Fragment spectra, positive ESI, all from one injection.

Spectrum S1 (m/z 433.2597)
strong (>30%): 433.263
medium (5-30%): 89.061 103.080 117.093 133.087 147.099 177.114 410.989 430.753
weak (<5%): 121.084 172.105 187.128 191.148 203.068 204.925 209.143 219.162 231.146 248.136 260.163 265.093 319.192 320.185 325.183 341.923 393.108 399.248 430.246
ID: Small ions: 117.093 C6H13O2+, 89.061 C4H9O2+. Commonly read as 89.061 (polyethylene glycol unit), though other structures fit. Eluted at 277 s.

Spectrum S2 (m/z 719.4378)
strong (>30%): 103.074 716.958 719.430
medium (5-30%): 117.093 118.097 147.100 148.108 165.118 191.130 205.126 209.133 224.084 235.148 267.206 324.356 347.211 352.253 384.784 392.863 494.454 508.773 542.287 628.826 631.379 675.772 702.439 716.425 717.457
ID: Small ions: 118.097 C4H12N3O+, 117.093 C6H13O2+. Eluted at 286 s.

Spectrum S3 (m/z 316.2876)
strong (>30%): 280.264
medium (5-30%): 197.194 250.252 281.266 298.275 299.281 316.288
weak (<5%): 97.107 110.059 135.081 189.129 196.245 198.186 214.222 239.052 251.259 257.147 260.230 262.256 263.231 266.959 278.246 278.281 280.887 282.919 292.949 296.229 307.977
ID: Best ion formula, uncertain: C18H38NO3+. Eluted at 287 s.
Annotated peaks: 250.252 C17H32N+ loss of CH6O3; 280.264 C18H34NO+ loss of 2 H2O; 298.275 C18H36NO2+ loss of H2O; 316.288 precursor

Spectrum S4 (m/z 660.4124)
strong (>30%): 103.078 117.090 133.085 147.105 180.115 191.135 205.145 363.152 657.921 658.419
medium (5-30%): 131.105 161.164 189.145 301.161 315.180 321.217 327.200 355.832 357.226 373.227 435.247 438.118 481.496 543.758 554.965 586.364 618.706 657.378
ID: Small ions: 161.164 C8H21N2O+. Eluted at 295 s.

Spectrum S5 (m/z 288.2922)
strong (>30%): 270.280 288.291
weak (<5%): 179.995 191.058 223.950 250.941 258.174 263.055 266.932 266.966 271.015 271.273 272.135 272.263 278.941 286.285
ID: The ion is C17H38NO2+. This scan alone may not settle the call. Eluted at 299 s.
Structure candidates for C17H37NO2 [M+H]+, most likely first: 1-[1-hydroxyethyl(tridecyl)amino]ethanol, CCCCCCCCCCCCCN(C(C)O)C(C)O 28%; other 72%
Annotated peaks: 270.280 C17H36NO+ loss of H2O; 288.291 precursor

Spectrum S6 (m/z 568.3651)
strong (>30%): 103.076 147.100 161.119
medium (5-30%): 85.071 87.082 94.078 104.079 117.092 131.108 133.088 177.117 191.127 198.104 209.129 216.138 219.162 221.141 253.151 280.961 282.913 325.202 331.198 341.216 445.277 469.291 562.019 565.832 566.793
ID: Small ions: 87.082 C5H11O+. Candidate ion formulas, none certain: C27H55NO9P+ 0.12. Eluted at 307 s.

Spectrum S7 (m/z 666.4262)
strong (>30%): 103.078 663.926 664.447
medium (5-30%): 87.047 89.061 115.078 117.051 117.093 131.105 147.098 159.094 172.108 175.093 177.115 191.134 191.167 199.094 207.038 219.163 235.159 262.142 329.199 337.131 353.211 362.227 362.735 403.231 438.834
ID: Small ions: 117.093 C6H13O2+, 89.061 C4H9O2+. Commonly read as 89.061 (polyethylene glycol unit), though other structures fit. Eluted at 339 s.

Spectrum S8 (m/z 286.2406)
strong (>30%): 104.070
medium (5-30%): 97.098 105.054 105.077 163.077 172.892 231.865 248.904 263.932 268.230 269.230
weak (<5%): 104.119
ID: Best ion formula, uncertain: C16H32NO3+. This scan alone may not settle the call. Eluted at 346 s.
Annotated peaks: 104.070 C4H10NO2+ loss of C12H22O; 105.054 C4H9O3+ loss of C12H23N; 268.230 C16H30NO2+ loss of H2O

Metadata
Species: Homo sapiens
MS platform: maXis
Clinical group: healthy
Extract: ethanol-water 1:1
Material: facial skin swab
Method: C18 reverse phase, ESI positive, maXis
Study: Shiseido skin samples
